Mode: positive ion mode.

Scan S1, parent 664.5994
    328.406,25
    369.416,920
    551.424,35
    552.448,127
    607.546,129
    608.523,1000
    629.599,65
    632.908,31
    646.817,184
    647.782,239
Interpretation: Reads as inorganic or metal-containing ion. This scan alone may not settle the call. (p = 0.66). RT = 4295 s

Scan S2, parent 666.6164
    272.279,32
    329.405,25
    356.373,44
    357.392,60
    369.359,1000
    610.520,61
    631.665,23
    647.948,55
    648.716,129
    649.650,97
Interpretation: Ion formula probably C45H80NO2+. Class: Steroids and steroid derivatives. This scan alone may not settle the call. (p = 0.83). RT = 4327 s

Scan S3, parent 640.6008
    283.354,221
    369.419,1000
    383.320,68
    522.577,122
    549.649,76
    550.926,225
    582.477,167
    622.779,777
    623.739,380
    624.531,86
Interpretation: Ion formula probably C43H78NO2+. This scan alone may not settle the call. RT = 4325 s

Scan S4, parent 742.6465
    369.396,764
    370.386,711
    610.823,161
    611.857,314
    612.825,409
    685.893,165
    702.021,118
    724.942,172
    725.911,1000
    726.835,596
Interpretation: Ion formula probably C51H84NO2+. This scan alone may not settle the call. RT = 4323 s

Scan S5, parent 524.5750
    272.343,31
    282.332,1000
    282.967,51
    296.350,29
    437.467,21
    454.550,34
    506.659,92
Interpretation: The ion is C35H74NO+. This scan alone may not settle the call. RT = 4300 s

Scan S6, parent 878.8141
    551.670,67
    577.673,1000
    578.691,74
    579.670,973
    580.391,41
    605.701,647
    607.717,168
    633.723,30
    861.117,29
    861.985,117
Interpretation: Ion formula probably C55H108NO6+. RT = 4325 s

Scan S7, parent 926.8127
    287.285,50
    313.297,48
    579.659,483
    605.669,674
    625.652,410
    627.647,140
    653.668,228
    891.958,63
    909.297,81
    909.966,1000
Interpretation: Ion formula probably C59H108NO6+. Some main peaks are unassigned, so the spectrum may be mixed. RT = 4275 s

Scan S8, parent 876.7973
    549.592,50 [C38H77O+]
    575.627,165
    577.611,1000
    578.558,24
    579.608,135 [C39H79O2+]
    603.637,485
    605.636,131
    631.642,25
    859.172,38
    859.993,156
Interpretation: The ion is C55H106NO6+. This scan alone may not settle the call. (p = 0.92). RT = 4296 s

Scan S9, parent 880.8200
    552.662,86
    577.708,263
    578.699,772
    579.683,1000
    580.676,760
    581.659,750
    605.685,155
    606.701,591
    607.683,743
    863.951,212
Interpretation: Ion formula probably C55H108NO6+. What was isolated is the M+2 isotope of that ion. RT = 4303 s

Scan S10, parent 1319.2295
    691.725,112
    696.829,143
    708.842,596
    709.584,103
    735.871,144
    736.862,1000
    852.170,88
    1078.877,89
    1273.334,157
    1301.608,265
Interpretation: Ion formula probably C90H160NO4+. This ion alone may not settle the call. Some main peaks are unassigned, so the spectrum may be mixed. RT = 4368 s

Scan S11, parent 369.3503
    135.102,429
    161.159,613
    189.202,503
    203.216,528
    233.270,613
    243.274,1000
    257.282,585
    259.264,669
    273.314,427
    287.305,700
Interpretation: The ion is C27H45+. This scan alone may not settle the call. Some main peaks are unassigned, so the spectrum may be mixed. RT = 4321 s

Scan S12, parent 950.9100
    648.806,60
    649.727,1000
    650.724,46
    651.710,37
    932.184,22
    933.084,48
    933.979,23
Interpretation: Ion formula probably C60H120NO6+. This scan alone may not settle the call. RT = 4366 s

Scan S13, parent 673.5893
    95.085,453 [C7H11+]
    107.085,186 [C8H11+]
    109.101,376 [C8H13+]
    121.101,271 [C9H13+]
    123.117,251 [C9H15+]
    135.116,240 [C10H15+]
    149.132,187 [C11H17+]
    163.148,156 [C12H19+]
    348.361,216
    673.590,1000 [precursor]
Interpretation: Ion formula probably C47H77O2+. (p = 0.54). RT = 4309 s

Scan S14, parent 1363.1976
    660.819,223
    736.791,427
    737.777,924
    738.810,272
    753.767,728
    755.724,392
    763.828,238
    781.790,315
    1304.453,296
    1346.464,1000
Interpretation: Ion formula probably C94H156NO4+. This ion alone may not settle the call. Some main peaks are unassigned, so the spectrum may be mixed. RT = 4304 s

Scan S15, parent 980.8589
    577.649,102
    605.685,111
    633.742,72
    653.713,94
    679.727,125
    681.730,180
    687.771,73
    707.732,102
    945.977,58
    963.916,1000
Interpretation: Ion formula probably C63H114NO6+. Some main peaks are unassigned, so the spectrum may be mixed. RT = 4300 s

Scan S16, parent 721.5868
    147.116,44 [C11H15+]
    157.101,40 [C12H13+]
    161.132,47 [C12H17+]
    184.073,38
    300.325,53
    353.244,1000
    356.357,59
    356.379,57
    369.350,91
    721.587,686 [precursor]
Interpretation: A weak lead: CE 22:5, C49H78O2, [M+Na]+. (p = 0.65). RT = 4317 s

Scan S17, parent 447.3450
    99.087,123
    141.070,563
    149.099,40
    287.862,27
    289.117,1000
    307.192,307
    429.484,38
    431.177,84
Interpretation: Ion formula probably C28H47O4+. This scan alone may not settle the call. Some main peaks are unassigned, so the spectrum may be mixed. RT = 4304 s

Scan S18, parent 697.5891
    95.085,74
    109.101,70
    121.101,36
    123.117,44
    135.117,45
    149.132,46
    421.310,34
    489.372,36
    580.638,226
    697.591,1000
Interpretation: Small ions: 149.132 C11H17+, 135.117 C10H15+, 123.117 C9H15+, 121.101 C9H13+, 109.101 C8H13+, 95.085 C7H11+. No confident formula. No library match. RT = 4292 s

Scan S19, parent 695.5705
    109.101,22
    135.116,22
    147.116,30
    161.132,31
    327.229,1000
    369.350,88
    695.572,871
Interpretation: Likely the lipid CE 20:4 (C47H76O2, [M+Na]+). (p = 0.80). RT = 4310 s

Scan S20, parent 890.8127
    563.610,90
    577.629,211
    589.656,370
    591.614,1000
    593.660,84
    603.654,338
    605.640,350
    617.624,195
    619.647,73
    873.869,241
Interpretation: Ion formula probably C56H108NO6+. RT = 4294 s

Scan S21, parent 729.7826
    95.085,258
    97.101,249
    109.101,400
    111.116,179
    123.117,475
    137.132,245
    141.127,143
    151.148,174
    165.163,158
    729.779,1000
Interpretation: Tentative formulas, best first: C51H101O+, score 0.80. If right, neutral C51H100O, [M+H]+. If C51H101O+: fragments: 165.163 C12H21+, 151.148 C11H19+, 141.127 C9H17O+, 137.132 C10H17+, 123.117 C9H15+, 111.116 C8H15+, 109.101 C8H13+, 97.101 C7H13+, 95.085 C7H11+. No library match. RT = 4356 s

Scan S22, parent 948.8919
    593.683,91
    621.715,35
    633.706,151
    646.913,46
    647.740,1000 [C46H95+]
    648.701,84 [C44H90NO+]
    649.729,538
    675.760,98
    931.187,41
    932.029,70
Interpretation: Ion C60H118NO6+, likely [M+NH4]+ of C60H114O6; structure open. This scan alone may not settle the call. (p = 0.81). RT = 4363 s

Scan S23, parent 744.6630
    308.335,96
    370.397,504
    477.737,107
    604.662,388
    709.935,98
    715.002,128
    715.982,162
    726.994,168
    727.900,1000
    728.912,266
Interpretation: Ion formula probably C51H86NO2+. This scan alone may not settle the call. RT = 4355 s

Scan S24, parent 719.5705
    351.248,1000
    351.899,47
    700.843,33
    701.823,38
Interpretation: Ion formula probably C49H76NaO2+. This ion alone may not settle the call. Some main peaks are unassigned, so the spectrum may be mixed. RT = 4286 s

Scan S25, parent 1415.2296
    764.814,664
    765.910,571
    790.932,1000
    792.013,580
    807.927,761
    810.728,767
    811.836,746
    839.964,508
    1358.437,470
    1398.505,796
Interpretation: Ion formula probably C98H160NO4+. This ion alone may not settle the call. Some main peaks are unassigned, so the spectrum may be mixed. RT = 4316 s

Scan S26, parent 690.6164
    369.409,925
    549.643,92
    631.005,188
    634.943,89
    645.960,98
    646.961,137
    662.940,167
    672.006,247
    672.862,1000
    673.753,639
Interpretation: Ion formula probably C47H80NO2+. RT = 4330 s

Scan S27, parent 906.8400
    95.085,307 [C7H11+]
    97.101,185 [C7H13+]
    109.101,215 [C8H13+]
    578.521,223
    579.526,219
    604.536,433
    605.542,662
    606.551,854
    607.555,1000
    633.572,223
Interpretation: Ion formula probably C57H112NO6+. This scan alone may not settle the call. (p = 0.81). RT = 4311 s

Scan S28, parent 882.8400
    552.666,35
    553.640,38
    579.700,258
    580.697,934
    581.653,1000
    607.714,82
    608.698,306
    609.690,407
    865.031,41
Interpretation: Ion formula probably C55H110NO6+. What was isolated is the M+2 isotope of that ion. RT = 4346 s

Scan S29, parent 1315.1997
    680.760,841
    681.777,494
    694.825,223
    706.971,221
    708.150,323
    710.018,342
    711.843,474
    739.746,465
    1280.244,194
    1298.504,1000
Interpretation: Ion formula probably C90H156NO4+. This ion alone may not settle the call. Some main peaks are unassigned, so the spectrum may be mixed. RT = 4334 s

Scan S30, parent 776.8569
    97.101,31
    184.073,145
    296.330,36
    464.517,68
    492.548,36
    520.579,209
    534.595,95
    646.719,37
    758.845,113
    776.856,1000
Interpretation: Losses from the precursor: H2O to 758.845. Small ions: 97.101 C7H13+. No confident formula. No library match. RT = 4347 s

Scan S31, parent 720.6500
    300.311,45
    351.346,43
    352.388,37
    353.378,68 [C24H49O+]
    369.375,452
    370.382,1000
    371.375,586
    579.699,36
    702.847,151
    703.774,545
Interpretation: Ion formula probably C45H86NO5+. This scan alone may not settle the call. (p = 0.80). RT = 4350 s

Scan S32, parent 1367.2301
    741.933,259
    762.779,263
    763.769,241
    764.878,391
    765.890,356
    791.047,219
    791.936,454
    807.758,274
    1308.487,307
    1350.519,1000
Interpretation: Ion formula probably C94H160NO4+. This ion alone may not settle the call. Some main peaks are unassigned, so the spectrum may be mixed. RT = 4341 s

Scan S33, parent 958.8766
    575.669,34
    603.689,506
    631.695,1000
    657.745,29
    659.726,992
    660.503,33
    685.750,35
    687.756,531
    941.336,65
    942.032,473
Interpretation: Ion formula probably C61H116NO6+. This scan alone may not settle the call. (p = 0.84). RT = 4341 s

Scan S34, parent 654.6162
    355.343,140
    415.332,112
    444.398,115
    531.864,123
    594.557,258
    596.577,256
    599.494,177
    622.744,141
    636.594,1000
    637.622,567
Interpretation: Ion formula probably C44H80NO2+. This scan alone may not settle the call. RT = 4354 s

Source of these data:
Sample origin: Homo sapiens
Acquired on: LTQ Orbitrap Velos
Material: primary lung fibroblasts
Treatment: mock infection (control)
Time: 12 h
Method: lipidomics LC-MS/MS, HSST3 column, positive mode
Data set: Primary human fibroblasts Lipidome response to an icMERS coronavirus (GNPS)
